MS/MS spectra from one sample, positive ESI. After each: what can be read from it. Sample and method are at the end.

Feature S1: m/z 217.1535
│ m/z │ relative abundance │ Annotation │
│ 84.044 │ 221 │ C4H6NO+ │
│ 88.039 │ 154 │ C3H6NO2+ │
│ 98.059 │ 181 │ C5H8NO+ │
│ 99.044 │ 68 │ C5H7O2+ │
│ 103.038 │ 27 │  │
│ 115.122 │ 388 │ C6H15N2+ │
│ 116.070 │ 321 │ C5H10NO2+ │
│ 126.054 │ 34 │  │
│ 144.065 │ 999 │ C6H10NO3+ │
│ 155.106 │ 34 │  │
│ 158.080 │ 198 │ C7H12NO3+ │
│ 159.064 │ 21 │  │
│ 165.090 │ 54 │  │
│ 176.091 │ 112 │  │
│ 183.101 │ 269 │  │
│ 185.127 │ 80 │ C9H17N2O2+ │
│ 186.075 │ 74 │  │
│ 217.154 │ 33 │ precursor │
Identity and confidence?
Best ion formula, uncertain: C10H21N2O3+. Estimated probability 0.77. Eluted at 2.9 min.

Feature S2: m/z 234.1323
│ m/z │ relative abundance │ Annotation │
│ 72.044 │ 62 │ C3H6NO+ │
│ 84.959 │ 40 │  │
│ 85.064 │ 42 │ C5H9O+ │
│ 87.044 │ 26 │  │
│ 88.039 │ 66 │ C3H6NO2+ │
│ 95.049 │ 22 │  │
│ 98.023 │ 20 │  │
│ 103.075 │ 42 │ C5H11O2+ │
│ 104.070 │ 999 │ C4H10NO2+ │
│ 116.034 │ 34 │  │
│ 124.075 │ 48 │ C7H10NO+ │
│ 130.049 │ 62 │ C5H8NO3+ │
│ 142.086 │ 30 │  │
│ 175.086 │ 51 │  │
│ 184.096 │ 73 │ C9H14NO3+ │
│ 198.111 │ 46 │ C10H16NO3+ │
│ 202.106 │ 104 │ C9H16NO4+ │
│ 210.949 │ 74 │  │
│ 216.121 │ 117 │ C10H18NO4+ │
│ 228.960 │ 32 │  │
│ 234.132 │ 116 │ precursor │
Identity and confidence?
[M+H]+ of C10H19NO5; best candidate, uncertain: Methyl pantothenate, COC(=O)CCNC(=O)C(O)C(C)(C)CO. Likely class: Carboxylic acids and derivatives. Estimated probability 0.64. Eluted at 3.0 min.
Structure candidates for C10H19NO5 [M+H]+, most likely first: Methyl pantothenate, COC(=O)CCNC(=O)C(O)C(C)(C)CO (0.64); something else (0.36)

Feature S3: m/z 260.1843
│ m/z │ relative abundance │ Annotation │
│ 58.065 │ 46 │ C3H8N+ │
│ 84.959 │ 60 │  │
│ 86.059 │ 215 │ C4H8NO+ │
│ 86.096 │ 57 │ C5H12N+ │
│ 100.075 │ 62 │ C5H10NO+ │
│ 100.111 │ 45 │ C6H14N+ │
│ 107.085 │ 55 │ C8H11+ │
│ 115.038 │ 53 │ C5H7O3+ │
│ 125.095 │ 202 │ C8H13O+ │
│ 128.034 │ 84 │ C5H6NO3+ │
│ 143.106 │ 999 │ C8H15O2+ │
│ 146.044 │ 140 │ C5H8NO4+ │
│ 182.081 │ 77 │  │
│ 196.095 │ 97 │  │
│ 197.116 │ 47 │ C11H17O3+ │
│ 200.070 │ 59 │  │
│ 200.090 │ 48 │  │
│ 202.106 │ 46 │ C9H16NO4+ │
│ 208.953 │ 102 │  │
│ 214.106 │ 134 │  │
│ 214.140 │ 48 │  │
│ 236.920 │ 65 │  │
│ 236.949 │ 170 │  │
│ 237.907 │ 168 │  │
│ 242.097 │ 59 │  │
│ 242.152 │ 49 │  │
│ 242.174 │ 210 │ C13H24NO3+ │
│ 260.186 │ 45 │ precursor │
What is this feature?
Best ion formula, uncertain: C13H26NO4+. Estimated probability 0.77. Eluted at 3.1 min.

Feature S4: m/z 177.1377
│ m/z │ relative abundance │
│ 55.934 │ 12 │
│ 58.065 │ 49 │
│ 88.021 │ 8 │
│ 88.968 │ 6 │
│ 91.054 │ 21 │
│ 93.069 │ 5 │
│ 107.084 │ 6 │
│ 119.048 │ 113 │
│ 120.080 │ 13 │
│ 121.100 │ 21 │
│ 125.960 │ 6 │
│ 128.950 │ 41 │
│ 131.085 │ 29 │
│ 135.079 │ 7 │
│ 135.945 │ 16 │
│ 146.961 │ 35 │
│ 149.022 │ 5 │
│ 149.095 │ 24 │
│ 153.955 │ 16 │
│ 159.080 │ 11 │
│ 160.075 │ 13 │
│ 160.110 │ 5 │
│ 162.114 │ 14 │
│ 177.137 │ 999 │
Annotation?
Best ion formula, uncertain: C11H17N2+. This spectrum alone may not be enough to confirm it. Eluted at 3.1 min.

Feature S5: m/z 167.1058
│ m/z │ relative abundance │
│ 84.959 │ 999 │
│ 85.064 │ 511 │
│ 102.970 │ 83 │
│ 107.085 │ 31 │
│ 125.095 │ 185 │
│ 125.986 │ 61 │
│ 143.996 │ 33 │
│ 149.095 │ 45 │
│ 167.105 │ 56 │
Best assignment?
Composition C10H15O2+; not identified further. This ion alone may not settle the call. Much of the strong signal is not assigned to this ion. Eluted at 3.1 min.

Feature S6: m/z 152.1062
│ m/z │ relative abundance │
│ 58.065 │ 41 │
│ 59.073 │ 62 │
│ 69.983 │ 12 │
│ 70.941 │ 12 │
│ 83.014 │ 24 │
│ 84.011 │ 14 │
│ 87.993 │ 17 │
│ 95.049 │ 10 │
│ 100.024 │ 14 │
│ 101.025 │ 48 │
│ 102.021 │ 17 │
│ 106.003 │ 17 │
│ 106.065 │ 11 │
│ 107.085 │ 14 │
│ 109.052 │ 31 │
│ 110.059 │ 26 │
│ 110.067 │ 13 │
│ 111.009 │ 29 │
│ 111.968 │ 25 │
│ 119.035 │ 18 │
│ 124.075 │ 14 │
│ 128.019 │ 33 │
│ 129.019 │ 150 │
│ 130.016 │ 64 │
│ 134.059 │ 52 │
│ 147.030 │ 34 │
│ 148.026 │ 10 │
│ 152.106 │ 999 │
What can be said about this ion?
Best ion formula, uncertain: C9H14NO+. Eluted at 3.2 min.

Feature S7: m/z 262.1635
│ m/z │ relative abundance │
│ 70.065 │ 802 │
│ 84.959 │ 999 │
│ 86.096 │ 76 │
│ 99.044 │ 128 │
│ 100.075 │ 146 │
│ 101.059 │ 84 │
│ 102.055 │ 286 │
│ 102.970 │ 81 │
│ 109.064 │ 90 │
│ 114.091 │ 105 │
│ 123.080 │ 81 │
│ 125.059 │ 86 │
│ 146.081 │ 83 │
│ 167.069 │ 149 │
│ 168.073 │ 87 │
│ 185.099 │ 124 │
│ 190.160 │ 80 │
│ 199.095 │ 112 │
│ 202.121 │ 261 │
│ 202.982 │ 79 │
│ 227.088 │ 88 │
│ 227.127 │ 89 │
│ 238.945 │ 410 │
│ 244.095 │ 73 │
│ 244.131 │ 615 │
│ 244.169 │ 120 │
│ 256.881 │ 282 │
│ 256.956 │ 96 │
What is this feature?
Best ion formula, uncertain: C12H24NO5+. This ion alone may not settle the call. Eluted at 3.2 min.

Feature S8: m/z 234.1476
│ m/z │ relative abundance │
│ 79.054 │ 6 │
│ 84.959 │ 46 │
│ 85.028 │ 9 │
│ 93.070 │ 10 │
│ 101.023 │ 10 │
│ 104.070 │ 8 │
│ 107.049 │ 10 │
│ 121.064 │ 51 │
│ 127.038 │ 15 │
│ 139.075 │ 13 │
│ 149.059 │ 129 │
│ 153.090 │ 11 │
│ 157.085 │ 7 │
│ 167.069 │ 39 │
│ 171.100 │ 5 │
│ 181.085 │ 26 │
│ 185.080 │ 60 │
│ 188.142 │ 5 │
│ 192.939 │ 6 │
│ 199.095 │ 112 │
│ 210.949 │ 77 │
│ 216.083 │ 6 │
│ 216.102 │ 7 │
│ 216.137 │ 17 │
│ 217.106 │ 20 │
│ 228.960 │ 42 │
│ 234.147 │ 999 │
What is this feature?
Best ion formula, uncertain: C14H20NO2+. Eluted at 3.2 min.

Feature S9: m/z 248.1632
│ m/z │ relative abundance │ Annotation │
│ 84.959 │ 17 │  │
│ 107.072 │ 48 │ C7H9N+• │
│ 144.101 │ 7 │ C7H14NO2+ │
│ 146.096 │ 8 │ C10H12N+ │
│ 153.054 │ 10 │  │
│ 155.070 │ 11 │  │
│ 158.096 │ 7 │ C11H12N+ │
│ 162.127 │ 20 │ C11H16N+ │
│ 167.105 │ 8 │ C10H15O2+ │
│ 171.064 │ 20 │  │
│ 171.102 │ 8 │  │
│ 172.111 │ 31 │ C12H14N+ │
│ 174.090 │ 8 │ C11H12NO+ │
│ 181.085 │ 7 │  │
│ 186.127 │ 12 │ C13H16N+ │
│ 190.122 │ 169 │ C12H16NO+ │
│ 192.137 │ 17 │ C12H18NO+ │
│ 192.909 │ 8 │  │
│ 202.158 │ 11 │ C14H20N+ │
│ 206.917 │ 8 │  │
│ 212.142 │ 11 │ C15H18N+ │
│ 213.112 │ 11 │  │
│ 224.926 │ 150 │  │
│ 230.117 │ 12 │  │
│ 230.153 │ 155 │ C15H20NO+ │
│ 237.906 │ 9 │  │
│ 242.905 │ 9 │  │
│ 248.163 │ 999 │ precursor │
What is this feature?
Ion C15H22NO2+, likely [M+H]+ of C15H21NO2; structure open. Estimated probability 0.84. Eluted at 3.2 min.

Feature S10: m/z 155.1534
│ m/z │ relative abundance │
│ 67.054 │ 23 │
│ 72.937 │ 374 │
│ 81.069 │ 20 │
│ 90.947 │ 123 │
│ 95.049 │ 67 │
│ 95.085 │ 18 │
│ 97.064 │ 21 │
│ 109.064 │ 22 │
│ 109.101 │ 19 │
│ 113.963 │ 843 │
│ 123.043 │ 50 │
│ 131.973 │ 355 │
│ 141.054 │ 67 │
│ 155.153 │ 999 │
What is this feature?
Best ion formula, uncertain: C9H19N2+. This spectrum alone may not be enough to confirm it. Much of the strong signal is not assigned to this ion. Eluted at 3.2 min.

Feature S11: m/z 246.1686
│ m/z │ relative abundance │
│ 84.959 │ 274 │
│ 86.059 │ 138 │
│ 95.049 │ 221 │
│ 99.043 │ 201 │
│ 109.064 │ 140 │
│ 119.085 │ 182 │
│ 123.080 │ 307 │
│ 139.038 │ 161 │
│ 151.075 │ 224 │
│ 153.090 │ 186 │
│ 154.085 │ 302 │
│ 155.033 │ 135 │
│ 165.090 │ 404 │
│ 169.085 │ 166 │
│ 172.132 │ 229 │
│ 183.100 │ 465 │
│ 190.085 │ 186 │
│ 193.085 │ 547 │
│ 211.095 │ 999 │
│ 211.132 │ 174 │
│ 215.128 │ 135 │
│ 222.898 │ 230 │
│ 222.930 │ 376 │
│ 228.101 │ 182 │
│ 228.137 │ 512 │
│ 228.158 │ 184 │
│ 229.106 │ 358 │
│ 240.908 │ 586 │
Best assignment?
Best ion formula, uncertain: C12H24NO4+. Eluted at 3.2 min.

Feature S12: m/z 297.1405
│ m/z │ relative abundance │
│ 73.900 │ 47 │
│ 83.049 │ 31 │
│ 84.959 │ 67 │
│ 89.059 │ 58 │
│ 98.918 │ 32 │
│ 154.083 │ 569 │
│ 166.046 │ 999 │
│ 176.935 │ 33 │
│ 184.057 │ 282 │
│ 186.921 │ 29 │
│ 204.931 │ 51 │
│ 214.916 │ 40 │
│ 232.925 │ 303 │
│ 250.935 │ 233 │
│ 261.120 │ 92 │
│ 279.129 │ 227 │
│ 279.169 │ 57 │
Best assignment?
Losses from the precursor: H2O to 279.129. Fragments with one fitting formula: 89.059 C4H9O2+. Eluted at 3.2 min.

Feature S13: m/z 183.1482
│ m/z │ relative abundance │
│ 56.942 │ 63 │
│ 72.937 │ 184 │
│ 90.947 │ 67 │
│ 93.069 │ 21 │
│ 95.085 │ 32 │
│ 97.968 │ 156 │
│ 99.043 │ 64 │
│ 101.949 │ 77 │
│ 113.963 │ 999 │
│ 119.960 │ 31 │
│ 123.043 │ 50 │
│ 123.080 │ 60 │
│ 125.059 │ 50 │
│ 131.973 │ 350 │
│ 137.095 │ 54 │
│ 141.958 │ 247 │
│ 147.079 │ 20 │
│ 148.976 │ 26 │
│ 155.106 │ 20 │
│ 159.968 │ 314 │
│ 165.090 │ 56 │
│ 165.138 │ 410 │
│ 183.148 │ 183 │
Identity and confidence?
Best ion formula, uncertain: C10H19N2O+. Much of the strong signal is not assigned to this ion. Eluted at 3.2 min.

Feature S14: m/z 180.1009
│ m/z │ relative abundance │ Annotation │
│ 60.044 │ 28 │  │
│ 92.049 │ 21 │  │
│ 93.069 │ 18 │  │
│ 105.033 │ 54 │ C7H5O+ │
│ 110.059 │ 24 │  │
│ 111.968 │ 72 │  │
│ 117.069 │ 23 │  │
│ 120.080 │ 384 │ C8H10N+ │
│ 121.064 │ 26 │  │
│ 121.100 │ 77 │ C9H13+ │
│ 129.978 │ 37 │  │
│ 132.080 │ 18 │  │
│ 134.059 │ 17 │  │
│ 134.096 │ 75 │ C9H12N+ │
│ 135.080 │ 24 │  │
│ 140.034 │ 64 │  │
│ 152.071 │ 17 │  │
│ 152.106 │ 712 │ C9H14NO+ │
│ 157.973 │ 26 │  │
│ 162.054 │ 23 │  │
│ 162.090 │ 151 │ C10H12NO+ │
│ 162.127 │ 240 │  │
│ 163.074 │ 16 │  │
│ 167.044 │ 29 │  │
│ 174.984 │ 46 │  │
│ 180.101 │ 999 │ precursor │
Identity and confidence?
Ion C10H14NO2+, likely [M+H]+ of C10H13NO2; structure open. Estimated probability 0.73. Eluted at 3.2 min.
Structure candidates for C10H13NO2 [M+H]+, most likely first: fusaric acid, CCCCc1ccc(C(=O)O)nc1 (0.35); something else (0.65)

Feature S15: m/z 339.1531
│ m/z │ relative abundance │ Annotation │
│ 84.044 │ 298 │ C4H6NO+ │
│ 116.070 │ 33 │  │
│ 119.048 │ 104 │ C8H7O+ │
│ 136.075 │ 759 │ C8H10NO+ tyrosine immonium │
│ 137.059 │ 392 │ C8H9O2+ │
│ 144.065 │ 154 │ C6H10NO3+ │
│ 147.043 │ 131 │ C9H7O2+ │
│ 179.069 │ 955 │ C10H11O3+ │
│ 196.096 │ 999 │ C10H14NO3+ │
│ 202.085 │ 60 │ C12H12NO2+ │
│ 262.106 │ 58 │ C14H16NO4+ │
│ 322.127 │ 108 │ C16H20NO6+ │
│ 339.153 │ 109 │ precursor │
Which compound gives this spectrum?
[M+H]+ of C16H22N2O6, probably COC(=O)C(N)CCC(=O)NC(Cc1ccc(O)cc1)C(=O)OC. Estimated probability 0.73. Eluted at 3.3 min.
Structure candidates for C16H22N2O6 [M+H]+, most likely first: COC(=O)C(N)CCC(=O)NC(Cc1ccc(O)cc1)C(=O)OC (0.73); something else (0.27)

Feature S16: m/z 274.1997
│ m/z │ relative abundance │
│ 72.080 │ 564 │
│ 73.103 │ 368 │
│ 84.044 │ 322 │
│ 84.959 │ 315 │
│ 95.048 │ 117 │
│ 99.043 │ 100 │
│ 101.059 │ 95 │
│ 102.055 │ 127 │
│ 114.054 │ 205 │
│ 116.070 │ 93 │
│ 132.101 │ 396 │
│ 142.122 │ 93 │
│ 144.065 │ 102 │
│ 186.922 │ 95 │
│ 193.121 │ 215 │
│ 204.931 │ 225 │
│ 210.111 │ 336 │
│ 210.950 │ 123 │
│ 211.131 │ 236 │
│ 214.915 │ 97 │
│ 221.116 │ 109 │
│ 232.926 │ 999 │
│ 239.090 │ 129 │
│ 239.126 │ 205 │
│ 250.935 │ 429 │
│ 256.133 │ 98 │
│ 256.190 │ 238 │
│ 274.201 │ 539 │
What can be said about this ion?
Best ion formula, uncertain: C14H28NO4+. This spectrum alone may not be enough to confirm it. Eluted at 3.3 min.

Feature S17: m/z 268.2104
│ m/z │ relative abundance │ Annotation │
│ 59.049 │ 870 │ C3H7O+ │
│ 70.065 │ 163 │  │
│ 72.980 │ 143 │  │
│ 72.985 │ 119 │  │
│ 87.044 │ 719 │ C4H7O2+ │
│ 89.059 │ 922 │ C4H9O2+ │
│ 99.044 │ 38 │  │
│ 103.075 │ 878 │ C5H11O2+ │
│ 131.070 │ 719 │ C6H11O3+ │
│ 133.085 │ 323 │ C6H13O3+ │
│ 147.101 │ 862 │ C7H15O3+ │
│ 159.065 │ 49 │  │
│ 163.095 │ 39 │  │
│ 165.111 │ 171 │ C7H17O4+ │
│ 175.096 │ 361 │  │
│ 177.111 │ 210 │  │
│ 194.116 │ 41 │  │
│ 204.149 │ 116 │  │
│ 205.142 │ 62 │ C10H21O4+ │
│ 216.890 │ 45 │  │
│ 223.152 │ 999 │ C10H23O5+ │
│ 232.133 │ 56 │  │
│ 236.174 │ 131 │  │
│ 239.148 │ 45 │  │
│ 244.884 │ 200 │  │
│ 250.105 │ 60 │  │
│ 250.143 │ 198 │  │
│ 251.148 │ 251 │  │
What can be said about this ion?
Ion C12H30NO5+, likely [M+NH4]+ of C12H26O5; structure open. Estimated probability 0.79. Eluted at 3.4 min.

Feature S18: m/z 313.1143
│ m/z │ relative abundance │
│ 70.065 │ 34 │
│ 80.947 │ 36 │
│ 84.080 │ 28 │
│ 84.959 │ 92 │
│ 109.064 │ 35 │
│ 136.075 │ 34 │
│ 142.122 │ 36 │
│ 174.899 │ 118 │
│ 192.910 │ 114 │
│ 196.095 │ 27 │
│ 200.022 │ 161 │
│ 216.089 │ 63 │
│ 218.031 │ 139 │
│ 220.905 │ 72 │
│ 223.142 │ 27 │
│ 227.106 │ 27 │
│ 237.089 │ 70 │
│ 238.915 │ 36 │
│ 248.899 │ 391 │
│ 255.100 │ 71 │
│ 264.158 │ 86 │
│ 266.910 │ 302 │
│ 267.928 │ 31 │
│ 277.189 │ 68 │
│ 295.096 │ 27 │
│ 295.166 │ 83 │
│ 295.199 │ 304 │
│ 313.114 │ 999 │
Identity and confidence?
Best ion formula, uncertain: C12H22KN2O5+. This ion alone may not settle the call. Eluted at 3.4 min.

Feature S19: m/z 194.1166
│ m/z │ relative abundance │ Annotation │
│ 58.065 │ 64 │ C3H8N+ │
│ 59.049 │ 16 │ C3H7O+ │
│ 60.052 │ 5 │  │
│ 89.059 │ 10 │  │
│ 107.048 │ 6 │  │
│ 109.958 │ 5 │  │
│ 134.059 │ 5 │  │
│ 135.043 │ 202 │ C8H7O2+ │
│ 138.065 │ 8 │  │
│ 141.970 │ 15 │  │
│ 142.978 │ 5 │  │
│ 148.075 │ 13 │ C9H10NO+ │
│ 148.111 │ 8 │  │
│ 149.059 │ 12 │ C9H9O2+ │
│ 149.095 │ 6 │  │
│ 152.070 │ 6 │  │
│ 162.090 │ 6 │  │
│ 166.085 │ 7 │  │
│ 166.122 │ 9 │ C10H16NO+ │
│ 170.972 │ 27 │  │
│ 176.070 │ 10 │  │
│ 176.106 │ 26 │ C11H14NO+ │
│ 176.142 │ 28 │  │
│ 177.138 │ 7 │  │
│ 194.117 │ 999 │ precursor │
Annotation?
[M]+ of C11H16NO2; a weak lead is (4-carboxyphenyl)methyl-trimethylazanium, C[N+](C)(C)Cc1ccc(C(=O)O)cc1 or something close to it. Estimated probability 0.51. Eluted at 3.4 min.
Structure candidates for C11H16NO2 [M]+, most likely first: (4-carboxyphenyl)methyl-trimethylazanium, C[N+](C)(C)Cc1ccc(C(=O)O)cc1 (0.32); (3-carboxyphenyl)methyl-trimethylazanium, C[N+](C)(C)Cc1cccc(C(=O)O)c1 (0.06); something else (0.62)

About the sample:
Listed for the study as a whole: environmental samples, Synechococcus
MS platform: Q Exactive Plus
Preparation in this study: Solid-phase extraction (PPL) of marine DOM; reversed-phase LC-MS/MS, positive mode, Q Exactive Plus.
Study design: Interlaboratory comparison of LC-MS analysis of marine dissolved organic matter and algal extracts. Samples include an algal extract (A), a marine sample (M), and mixtures of the algal extract spiked into M at different amounts, run in triplicate.
Method: positive mode MS2, Q Exactive Plus
Material: algal extract
Data set: DOM Inter-Laboratory-LCMS-2021-Lab030
